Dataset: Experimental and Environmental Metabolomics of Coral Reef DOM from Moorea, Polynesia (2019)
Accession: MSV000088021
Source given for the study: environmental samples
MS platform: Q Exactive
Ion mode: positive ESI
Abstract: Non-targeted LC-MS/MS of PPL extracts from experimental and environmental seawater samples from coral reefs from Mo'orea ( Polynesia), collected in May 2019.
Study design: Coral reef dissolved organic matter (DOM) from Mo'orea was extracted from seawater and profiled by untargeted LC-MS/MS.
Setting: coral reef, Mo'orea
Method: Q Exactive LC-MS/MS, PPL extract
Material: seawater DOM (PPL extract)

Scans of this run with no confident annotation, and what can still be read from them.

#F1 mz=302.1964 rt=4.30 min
above 50% of base peak: 114.0915 / 302.1961 [C15H28NO5+ (precursor)] / 267.1231. 15-50%: 154.1229 [C9H16NO+] / 249.1124 / 249.1487 [C15H21O3+] / 125.0599 [C7H9O2+]. below 15%: 96.0809 / 267.1590 [C15H23O4+] / 79.0545 [C6H7+] / 99.0441 [C5H7O2+] / 221.1177 [C13H17O3+] / 260.1501 [C12H22NO5+] / 285.1332.
Best ion formula, uncertain: C15H28NO5+. Estimated probability 0.52.

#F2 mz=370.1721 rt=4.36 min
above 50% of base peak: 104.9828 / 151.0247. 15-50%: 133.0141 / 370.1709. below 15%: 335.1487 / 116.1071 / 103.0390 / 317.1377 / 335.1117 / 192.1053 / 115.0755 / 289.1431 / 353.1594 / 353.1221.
By mass alone: 116.1071 C6H14NO+, 115.0755 C6H11O2+, 103.0390 C4H7O3+.

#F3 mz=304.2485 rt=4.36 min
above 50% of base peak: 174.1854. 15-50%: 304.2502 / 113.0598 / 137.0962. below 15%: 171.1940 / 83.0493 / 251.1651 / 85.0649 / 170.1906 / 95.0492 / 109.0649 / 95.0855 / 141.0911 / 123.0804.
Candidate ion formulas, none certain: C16H34NO4+, score 0.60. If C16H34NO4+: fragment formulas: 174.1854 C10H24NO+, 170.1906 C11H24N+, 141.0911 C8H13O2+, 137.0962 C9H13O+, 123.0804 C8H11O+, 113.0598 C6H9O2+, 109.0649 C7H9O+, 95.0855 C7H11+, 95.0492 C6H7O+, 85.0649 C5H9O+, 83.0493 C5H7O+.
